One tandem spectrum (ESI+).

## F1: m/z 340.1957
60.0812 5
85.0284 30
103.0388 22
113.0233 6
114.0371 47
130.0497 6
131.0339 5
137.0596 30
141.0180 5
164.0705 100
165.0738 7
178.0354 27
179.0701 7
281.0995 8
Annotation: Ion formula C14H30NO8+; adduct and structure open. A better scan would help confirm this. tR 2.3 min.
Assigned peaks: 85.0284 C4H5O2+ | 103.0388 C4H7O3+ | 113.0233 C5H5O3+ | 131.0339 C5H7O4+ | 137.0596 C8H9O2+ | 141.0180 C6H5O4+ (loss of C8H25NO4) | 164.0705 C9H10NO2+ (loss of C5H20O6) | 178.0354 C5H8NO6+ (loss of C9H22O2) | 179.0701 C10H11O3+ (loss of C4H19NO5)

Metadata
Organism or sample type: Homo sapiens
Instrument: Q Exactive
Method: C18 RP-UHPLC, positive mode, Q Exactive
Material: urine
Title: IIN - Seed Urine Data
